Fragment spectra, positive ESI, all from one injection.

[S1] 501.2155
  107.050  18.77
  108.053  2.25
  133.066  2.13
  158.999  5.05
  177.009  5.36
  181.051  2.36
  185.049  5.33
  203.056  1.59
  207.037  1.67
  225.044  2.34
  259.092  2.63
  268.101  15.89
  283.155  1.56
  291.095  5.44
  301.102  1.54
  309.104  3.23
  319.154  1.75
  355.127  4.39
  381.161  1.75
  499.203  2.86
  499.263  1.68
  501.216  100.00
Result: C25H34NaO9+; most likely C25H34O9 as [M+Na]+. No structure assigned. Observed at 3.6 min.

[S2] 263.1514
  79.056  12.02 [C6H7+]
  81.071  12.84 [C6H9+]
  83.050  3.77
  83.087  29.79 [C6H11+]
  91.055  3.32
  97.103  77.25 [C7H13+]
  98.107  5.27
  101.097  4.43 [C6H13O+]
  107.087  29.93 [C8H11+]
  109.103  4.06 [C8H13+]
  117.071  4.26 [C9H9+]
  125.097  100.00 [C8H13O+]
  126.100  7.03
  135.082  12.99 [C9H11O+]
  143.108  3.94
  153.093  8.37 [C9H13O2+]
  171.103  27.66 [C9H15O3+]
  189.115  35.42
  190.119  3.46
  227.130  26.81 [C12H19O4+]
  245.073  3.80
  245.141  9.99 [C12H21O5+]
Result: Likely the lipid MG 9:1;O2 (C12H22O6, [M+H]+). Confidence 0.76. Observed at 3.4 min.

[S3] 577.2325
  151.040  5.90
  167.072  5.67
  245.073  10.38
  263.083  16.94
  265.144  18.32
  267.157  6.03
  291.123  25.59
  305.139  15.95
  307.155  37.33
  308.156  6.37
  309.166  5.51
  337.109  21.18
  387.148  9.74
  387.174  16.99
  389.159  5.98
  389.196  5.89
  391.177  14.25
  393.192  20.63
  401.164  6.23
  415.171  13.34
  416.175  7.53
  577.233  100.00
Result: Ranked ion formulas (unconfirmed): C27H37N4O8S+ (score 0.43, explains 100%). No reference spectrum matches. Observed at 3.5 min.

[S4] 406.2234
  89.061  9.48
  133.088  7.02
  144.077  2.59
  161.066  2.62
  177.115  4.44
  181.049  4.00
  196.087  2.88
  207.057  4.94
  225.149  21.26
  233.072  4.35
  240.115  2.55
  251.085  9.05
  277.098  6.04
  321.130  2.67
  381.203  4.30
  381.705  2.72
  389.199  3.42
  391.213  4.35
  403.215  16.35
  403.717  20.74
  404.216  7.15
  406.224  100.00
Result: Tentative composition C22H32NO6+. Another ion of the same compound would help confirm this. Observed at 3.6 min.

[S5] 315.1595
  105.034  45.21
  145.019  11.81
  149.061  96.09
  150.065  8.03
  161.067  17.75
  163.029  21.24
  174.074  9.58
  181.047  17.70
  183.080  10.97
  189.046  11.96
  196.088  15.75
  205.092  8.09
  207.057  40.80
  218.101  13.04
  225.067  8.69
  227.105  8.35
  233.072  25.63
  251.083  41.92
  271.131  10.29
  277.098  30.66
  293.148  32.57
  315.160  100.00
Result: Tentative composition C19H23O4+. Observed at 3.4 min.

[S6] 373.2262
  95.087  13.04 [C7H11+]
  107.087  10.51 [C8H11+]
  109.066  9.27 [C7H9O+]
  109.102  76.90 [C8H13+]
  119.087  14.39 [C9H11+]
  121.102  7.81 [C9H13+]
  123.082  13.29 [C8H11O+]
  123.119  7.93 [C9H15+]
  133.103  19.69 [C10H13+]
  135.118  100.00 [C10H15+]
  136.122  10.46
  137.098  30.27 [C9H13O+]
  149.135  12.18
  151.114  17.97
  151.150  27.88 [C11H19+]
  153.130  7.46
  165.166  7.28 [C12H21+]
  175.150  41.43 [C13H19+]
  193.161  68.36 [C13H21O+]
  194.164  8.93
  211.172  57.71 [C13H23O2+]
  212.175  6.87
Result: C19H33O7+; most likely C19H32O7 as [M+H]+. No structure assigned. Likely class: Fatty Acyls. This scan alone may not settle the call. Confidence 0.87. Observed at 3.6 min.
Structure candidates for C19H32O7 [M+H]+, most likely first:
CC1=CC(=O)CC(C)(C)C1CCC(C)OC1OC(CO)C(O)C(O)C1O 0.10
other 0.90

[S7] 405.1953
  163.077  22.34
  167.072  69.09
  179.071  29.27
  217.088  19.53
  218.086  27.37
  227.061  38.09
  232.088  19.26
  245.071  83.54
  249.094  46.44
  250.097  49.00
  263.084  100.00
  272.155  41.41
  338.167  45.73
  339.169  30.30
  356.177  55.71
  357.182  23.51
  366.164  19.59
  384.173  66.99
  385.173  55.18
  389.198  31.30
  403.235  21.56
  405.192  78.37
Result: Tentative composition C22H29O7+. This scan alone may not settle the call. Some main peaks are unassigned, so the spectrum may be mixed. Observed at 3.5 min.

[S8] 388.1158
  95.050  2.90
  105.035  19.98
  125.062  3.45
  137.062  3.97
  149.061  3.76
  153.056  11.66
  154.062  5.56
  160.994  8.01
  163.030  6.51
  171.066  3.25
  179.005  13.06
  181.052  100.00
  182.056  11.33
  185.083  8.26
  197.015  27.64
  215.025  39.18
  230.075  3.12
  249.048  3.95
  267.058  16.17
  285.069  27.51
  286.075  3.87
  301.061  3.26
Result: Ranked ion formulas (unconfirmed): C19H22N3O2S2+ (score 0.21, explains 100%). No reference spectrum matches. Observed at 3.7 min.

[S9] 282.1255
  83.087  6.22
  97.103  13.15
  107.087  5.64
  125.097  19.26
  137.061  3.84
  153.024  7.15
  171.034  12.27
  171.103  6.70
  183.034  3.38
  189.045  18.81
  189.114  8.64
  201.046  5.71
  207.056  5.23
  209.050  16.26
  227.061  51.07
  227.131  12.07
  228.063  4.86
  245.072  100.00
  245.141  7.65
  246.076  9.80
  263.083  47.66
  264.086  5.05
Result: Low-mass fragments fit 107.087 C8H11+, 97.103 C7H13+, 83.087 C6H11+. No formula scored well. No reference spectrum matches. Observed at 3.4 min.

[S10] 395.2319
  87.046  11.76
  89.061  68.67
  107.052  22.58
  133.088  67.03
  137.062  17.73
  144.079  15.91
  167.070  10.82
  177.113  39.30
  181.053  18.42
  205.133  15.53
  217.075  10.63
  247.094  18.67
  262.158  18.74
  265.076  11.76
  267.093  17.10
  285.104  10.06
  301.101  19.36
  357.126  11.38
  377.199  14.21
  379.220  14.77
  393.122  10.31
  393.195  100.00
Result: Low-mass fragments fit 89.061 C4H9O2+. Commonly read as 89.061 (polyethylene glycol unit), though other structures fit. No formula scored well. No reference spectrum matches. Observed at 3.7 min.

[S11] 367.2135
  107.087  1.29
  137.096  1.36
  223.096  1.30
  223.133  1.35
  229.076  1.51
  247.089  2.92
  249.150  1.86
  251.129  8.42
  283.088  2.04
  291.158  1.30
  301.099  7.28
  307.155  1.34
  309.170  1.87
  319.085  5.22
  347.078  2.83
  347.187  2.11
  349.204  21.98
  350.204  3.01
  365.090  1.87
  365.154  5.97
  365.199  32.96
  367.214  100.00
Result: Mass differences fit H2O to 349.204. Ranked ion formulas (unconfirmed): C20H31O6+ (score 0.77, explains 58%); C21H27N4O2+ (score 0.19, explains 58%). If right, neutral C20H30O6, [M+H]+. Assuming C20H31O6+: peaks explained: 349.204 C20H29O5+, 309.170 C17H25O5+, 307.155 C17H23O5+, 251.129 C14H19O4+, 249.150 C15H21O3+, 223.133 C13H19O3+, 137.096 C9H13O+. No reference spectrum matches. Observed at 3.8 min.

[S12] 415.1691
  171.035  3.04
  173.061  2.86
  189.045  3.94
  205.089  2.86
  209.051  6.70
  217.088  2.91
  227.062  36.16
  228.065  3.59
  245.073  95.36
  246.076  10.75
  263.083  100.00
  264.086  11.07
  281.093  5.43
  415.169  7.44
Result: Ranked ion formulas (unconfirmed): C22H27N2O4S+ (score 0.46, explains 100%). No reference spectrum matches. Observed at 3.5 min.

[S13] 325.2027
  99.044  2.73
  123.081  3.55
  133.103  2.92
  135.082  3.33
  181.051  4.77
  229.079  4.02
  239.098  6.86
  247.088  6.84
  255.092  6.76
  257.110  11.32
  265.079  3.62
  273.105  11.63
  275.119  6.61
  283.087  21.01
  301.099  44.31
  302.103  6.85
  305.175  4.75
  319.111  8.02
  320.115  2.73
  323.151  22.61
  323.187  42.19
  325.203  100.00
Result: Reads as metal adduct ion. Confidence 0.58. Observed at 3.8 min.

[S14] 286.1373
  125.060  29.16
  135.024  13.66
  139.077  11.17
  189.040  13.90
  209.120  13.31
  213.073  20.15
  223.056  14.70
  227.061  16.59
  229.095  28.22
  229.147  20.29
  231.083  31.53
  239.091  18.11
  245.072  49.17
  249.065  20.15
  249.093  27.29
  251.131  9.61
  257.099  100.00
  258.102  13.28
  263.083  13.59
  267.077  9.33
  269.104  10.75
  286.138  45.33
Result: Mass differences fit C3H9N to 227.061. No formula scored well. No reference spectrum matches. Observed at 3.4 min.

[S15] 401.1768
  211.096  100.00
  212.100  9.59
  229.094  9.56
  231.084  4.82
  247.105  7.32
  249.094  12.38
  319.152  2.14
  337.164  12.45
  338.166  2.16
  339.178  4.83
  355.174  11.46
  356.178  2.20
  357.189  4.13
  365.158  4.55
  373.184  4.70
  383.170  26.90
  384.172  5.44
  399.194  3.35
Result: Mass differences fit CH2O2 to 355.174, CH2O2 + H2O to 337.164. Ranked ion formulas (unconfirmed): C14H29N2O11+ (score 0.52, explains 94%). If right, neutral C14H28N2O11, [M+H]+. Assuming C14H29N2O11+: peaks explained: 383.170 C14H27N2O10+, 373.184 C13H29N2O10+, 365.158 C14H25N2O9+, 357.189 C13H29N2O9+, 355.174 C13H27N2O9+, 339.178 C13H27N2O8+, 337.164 C13H25N2O8+, 249.094 C10H17O7+, 231.084 C5H15N2O8+, 229.094 C7H17O8+, 211.096 C11H15O4+. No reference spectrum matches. Observed at 3.5 min.

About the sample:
Mass spectrometer: impact
This injection: run type: blank; method: C18 RP-UHPLC, positive mode, Bruker Maxis Impact
Project: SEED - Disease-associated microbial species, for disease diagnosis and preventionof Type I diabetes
